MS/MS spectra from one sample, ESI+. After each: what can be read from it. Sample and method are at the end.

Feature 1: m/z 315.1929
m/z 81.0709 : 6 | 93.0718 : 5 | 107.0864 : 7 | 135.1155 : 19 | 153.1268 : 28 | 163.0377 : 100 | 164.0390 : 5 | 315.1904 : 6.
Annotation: Ion formula C18H28NaO3+; adduct and structure open. Another ion of the same compound would help confirm this. Elutes at 6.5 min.

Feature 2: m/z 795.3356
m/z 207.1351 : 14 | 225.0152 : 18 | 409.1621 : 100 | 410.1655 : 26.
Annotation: Likely formula C22H26O6 ([2M+Na]+, ion C44H52NaO12+). Another ion of the same compound would help confirm this. (p = 0.86). Elutes at 6.0 min.

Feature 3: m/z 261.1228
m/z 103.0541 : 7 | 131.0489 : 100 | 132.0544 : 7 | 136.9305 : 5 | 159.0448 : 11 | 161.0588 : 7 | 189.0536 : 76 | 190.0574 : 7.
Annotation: Likely formula C14H16N2O3 ([M+H]+, ion C14H17N2O3+). (p = 0.77). Elutes at 6.1 min.
Chance of each structure for C14H16N2O3 [M+H]+: CCOC(=O)C1=C(C)NC(=O)NC1c1ccccc1, p=0.16; none of these, p=0.84

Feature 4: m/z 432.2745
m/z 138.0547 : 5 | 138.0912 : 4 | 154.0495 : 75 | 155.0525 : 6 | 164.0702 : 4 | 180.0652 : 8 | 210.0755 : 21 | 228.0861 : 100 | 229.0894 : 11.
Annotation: Small ions: 154.0495 C7H8NO3+, 138.0547 C7H8NO2+. No formula scored well. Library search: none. Elutes at 5.8 min.

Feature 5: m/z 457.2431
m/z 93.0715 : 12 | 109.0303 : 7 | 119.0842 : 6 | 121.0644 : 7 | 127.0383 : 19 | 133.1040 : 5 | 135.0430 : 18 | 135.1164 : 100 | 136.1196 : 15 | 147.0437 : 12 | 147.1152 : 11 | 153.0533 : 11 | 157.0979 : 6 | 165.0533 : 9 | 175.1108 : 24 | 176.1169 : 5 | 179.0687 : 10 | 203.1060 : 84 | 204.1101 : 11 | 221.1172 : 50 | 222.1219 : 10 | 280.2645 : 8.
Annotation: Small ions: 135.1164 C10H15+, 121.0644 C8H9O+. No formula scored well. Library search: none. Elutes at 5.9 min.

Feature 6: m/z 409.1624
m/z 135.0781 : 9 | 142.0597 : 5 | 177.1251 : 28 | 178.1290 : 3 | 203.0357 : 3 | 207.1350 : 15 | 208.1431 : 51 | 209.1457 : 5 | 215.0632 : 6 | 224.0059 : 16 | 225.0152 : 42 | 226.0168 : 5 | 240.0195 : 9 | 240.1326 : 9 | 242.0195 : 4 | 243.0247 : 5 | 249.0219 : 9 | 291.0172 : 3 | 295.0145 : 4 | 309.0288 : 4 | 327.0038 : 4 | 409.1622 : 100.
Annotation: Ion formula C22H26NaO6+; adduct and structure open. Elutes at 6.3 min.

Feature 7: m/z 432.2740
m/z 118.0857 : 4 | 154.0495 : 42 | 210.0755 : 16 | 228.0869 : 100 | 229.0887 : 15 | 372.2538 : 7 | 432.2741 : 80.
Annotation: Small ions: 154.0495 C7H8NO3+. Candidate ion formulas, none certain: C25H38NO5+ 0.86. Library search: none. Elutes at 6.4 min.

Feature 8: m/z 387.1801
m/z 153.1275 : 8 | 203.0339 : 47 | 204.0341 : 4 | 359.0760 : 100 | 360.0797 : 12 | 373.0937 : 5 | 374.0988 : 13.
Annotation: Likely formula C22H26O6 ([M+H]+, ion C22H27O6+). Much of the strong signal is not assigned to this ion. Elutes at 6.3 min.

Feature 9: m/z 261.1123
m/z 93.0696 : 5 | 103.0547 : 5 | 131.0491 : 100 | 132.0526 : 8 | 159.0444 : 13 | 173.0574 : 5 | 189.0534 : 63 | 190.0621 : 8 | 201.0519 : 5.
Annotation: [M+H]+ of C15H16O4; a weak lead is Isomeranzin, COc1ccc2ccc(=O)oc2c1CC(=O)C(C)C or something close to it. Likely class: Coumarins and derivatives. (p = 0.56). Elutes at 6.2 min.
Chance of each structure: Meranzin, COc1ccc2ccc(=O)oc2c1CC(O)C(C)(C)O as [M+H-H2O]+, p=0.13; Isomeranzin, COc1ccc2ccc(=O)oc2c1CC(=O)C(C)C as [M+H]+, p=0.09; Meranzin, COc1ccc2ccc(=O)oc2c1CC1OC1(C)C as [M+H]+, p=0.08; none of these, p=0.70

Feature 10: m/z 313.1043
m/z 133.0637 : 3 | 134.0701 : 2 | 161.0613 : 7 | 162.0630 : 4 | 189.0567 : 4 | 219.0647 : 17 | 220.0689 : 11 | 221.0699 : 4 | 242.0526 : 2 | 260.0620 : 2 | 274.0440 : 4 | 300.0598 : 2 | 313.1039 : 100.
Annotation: Ion formula C16H18NaO5+; adduct and structure open. Another ion of the same compound would help confirm this. Elutes at 5.6 min.

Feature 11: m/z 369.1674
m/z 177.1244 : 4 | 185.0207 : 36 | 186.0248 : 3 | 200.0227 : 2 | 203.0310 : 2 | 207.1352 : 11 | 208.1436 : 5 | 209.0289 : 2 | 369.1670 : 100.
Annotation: Tentatively COC(C)(C)C(O)CCC(C)=CCOc1ccc2ccc(=O)oc2c1 (C20H26O5, [M+Na]+). (p = 0.53). Elutes at 5.9 min.
Chance of each structure for C20H26O5 [M+Na]+: COC(C)(C)C(O)CCC(C)=CCOc1ccc2ccc(=O)oc2c1, p=0.53; none of these, p=0.47

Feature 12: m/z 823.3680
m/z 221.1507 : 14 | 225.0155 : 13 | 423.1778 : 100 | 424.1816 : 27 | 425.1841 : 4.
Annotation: Likely formula C23H28O6 ([2M+Na]+, ion C46H56NaO12+). Another ion of the same compound would help confirm this. (p = 0.79). Elutes at 6.5 min.

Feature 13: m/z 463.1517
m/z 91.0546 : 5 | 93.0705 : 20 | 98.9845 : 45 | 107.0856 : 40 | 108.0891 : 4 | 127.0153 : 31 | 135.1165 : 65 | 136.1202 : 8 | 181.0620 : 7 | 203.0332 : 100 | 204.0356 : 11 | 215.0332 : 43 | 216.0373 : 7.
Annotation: Small ions: 135.1165 C10H15+, 107.0856 C8H11+, 91.0546 C7H7+. No formula scored well. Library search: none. Elutes at 6.5 min.

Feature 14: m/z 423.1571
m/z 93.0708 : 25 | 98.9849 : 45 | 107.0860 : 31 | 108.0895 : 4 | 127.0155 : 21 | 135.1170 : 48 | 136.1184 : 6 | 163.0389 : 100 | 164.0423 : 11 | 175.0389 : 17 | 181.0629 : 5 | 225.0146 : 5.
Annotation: Ion formula probably C21H28O7P+. (p = 0.54). Elutes at 6.2 min.

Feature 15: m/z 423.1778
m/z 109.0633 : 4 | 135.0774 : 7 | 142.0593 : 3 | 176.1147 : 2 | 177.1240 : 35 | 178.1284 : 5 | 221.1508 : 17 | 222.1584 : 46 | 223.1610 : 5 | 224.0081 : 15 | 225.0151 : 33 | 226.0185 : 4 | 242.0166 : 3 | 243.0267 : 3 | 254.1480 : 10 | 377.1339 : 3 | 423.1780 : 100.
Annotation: Likely formula C23H28O6 ([M+Na]+, ion C23H28NaO6+). Likely class: Coumarins and derivatives. (p = 1.00). Elutes at 6.8 min.
Chance of each structure for C23H28O6 [M+Na]+: CCOC(C)(C)C(O)CCC(C)=CCOc1c2ccoc2cc2oc(=O)ccc12, p=0.30; CCOC(CCC(C)=CCOc1c2occc2cc2ccc(=O)oc12)C(C)(C)O, p=0.09; CCOC(CCC(C)=CCOc1c2ccoc2cc2oc(=O)ccc12)C(C)(C)O (in silico), p=0.06; none of these, p=0.55

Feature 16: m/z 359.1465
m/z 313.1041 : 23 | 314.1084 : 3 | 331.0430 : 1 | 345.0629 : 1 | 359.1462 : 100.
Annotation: Mass differences fit C2H6O to 313.1041. Ion formula probably C18H24NaO6+. This scan alone may not settle the call. (p = 0.70). Elutes at 5.7 min.

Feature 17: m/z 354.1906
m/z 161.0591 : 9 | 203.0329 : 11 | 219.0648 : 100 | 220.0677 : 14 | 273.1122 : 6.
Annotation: Likely formula C18H24O6 ([M+NH4]+, ion C18H28NO6+). Much of the strong signal is not assigned to this ion. Elutes at 5.7 min.

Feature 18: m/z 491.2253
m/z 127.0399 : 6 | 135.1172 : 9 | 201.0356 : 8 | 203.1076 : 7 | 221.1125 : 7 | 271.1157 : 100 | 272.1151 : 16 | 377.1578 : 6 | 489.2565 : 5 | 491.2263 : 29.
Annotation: Likely formula C24H36O9 ([M+Na]+, ion C24H36NaO9+). This scan alone may not settle the call. (p = 0.82). Elutes at 6.0 min.

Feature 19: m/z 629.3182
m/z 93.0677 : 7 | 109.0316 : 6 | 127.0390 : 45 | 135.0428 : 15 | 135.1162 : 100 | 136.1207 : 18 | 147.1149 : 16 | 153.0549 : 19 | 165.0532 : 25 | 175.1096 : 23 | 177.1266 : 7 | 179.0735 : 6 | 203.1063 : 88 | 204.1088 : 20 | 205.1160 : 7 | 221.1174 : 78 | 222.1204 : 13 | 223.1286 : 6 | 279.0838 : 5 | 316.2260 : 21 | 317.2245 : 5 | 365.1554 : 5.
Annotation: Small ions: 153.0549 C8H9O3+, 135.1162 C10H15+, 127.0390 C6H7O3+. No formula scored well. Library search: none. Elutes at 6.6 min.

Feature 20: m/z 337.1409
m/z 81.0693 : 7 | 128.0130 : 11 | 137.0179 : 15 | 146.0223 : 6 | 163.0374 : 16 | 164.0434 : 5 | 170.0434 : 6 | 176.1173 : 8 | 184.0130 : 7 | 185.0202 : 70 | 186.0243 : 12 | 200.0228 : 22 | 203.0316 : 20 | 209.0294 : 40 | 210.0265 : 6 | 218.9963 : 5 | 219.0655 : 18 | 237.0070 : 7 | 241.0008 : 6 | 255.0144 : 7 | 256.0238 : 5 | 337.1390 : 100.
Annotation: Likely Anisocoumarin h, CC(C)=CC(O)CC(C)=CCOc1ccc2ccc(=O)oc2c1 or a close isomer (C19H22O4, [M+Na]+). (p = 0.74). Elutes at 6.4 min.

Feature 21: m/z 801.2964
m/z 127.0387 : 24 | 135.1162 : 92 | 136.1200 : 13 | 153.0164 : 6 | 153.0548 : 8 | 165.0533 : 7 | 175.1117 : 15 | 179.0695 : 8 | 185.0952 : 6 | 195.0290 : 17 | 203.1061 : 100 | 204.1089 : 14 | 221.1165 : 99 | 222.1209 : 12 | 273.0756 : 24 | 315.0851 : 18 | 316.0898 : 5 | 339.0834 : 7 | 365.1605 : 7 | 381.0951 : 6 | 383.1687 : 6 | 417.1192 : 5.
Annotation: Small ions: 153.0548 C8H9O3+, 135.1162 C10H15+, 127.0387 C6H7O3+. No formula scored well. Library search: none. Elutes at 5.7 min.

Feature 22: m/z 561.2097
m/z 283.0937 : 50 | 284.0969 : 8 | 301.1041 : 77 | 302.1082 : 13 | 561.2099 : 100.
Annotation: Likely formula C30H34O9 ([M+Na]+, ion C30H34NaO9+). (p = 0.83). Elutes at 6.2 min.
Chance of each structure for C30H34O9 [M+Na]+: COc1ccc2c(c1CC(O)C(C)(C)O)OC1(C=C2)OC(Cc2c(OC)ccc3ccc(=O)oc23)C(C)(C)O1, p=0.22; COc1ccc2ccc(=O)oc2c1CC(OC(Cc1c(OC)ccc2ccc(=O)oc12)C(C)(C)O)C(C)(C)O (in silico), p=0.07; C=C(C(=O)OC1CC(=O)C(C2OC(=O)C(=C)C2CCC(C)=O)=C1C)C(C=C1C(=O)C=CC1(C)O)CCC(C)=O, p=0.06; none of these, p=0.65

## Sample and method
Source given for the study: food metagenome
Acquired on: maXis
Study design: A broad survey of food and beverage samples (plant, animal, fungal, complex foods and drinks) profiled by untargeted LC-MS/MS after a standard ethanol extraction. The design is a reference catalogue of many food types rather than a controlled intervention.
Extract: ethanol-water (19:1)
Method: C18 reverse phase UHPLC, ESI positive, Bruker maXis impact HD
Food category: food_source_plant
Setting: solid material, frozen
Material: Pomelo_peel
Project: GFOP - Food - Beverage - Data set 1
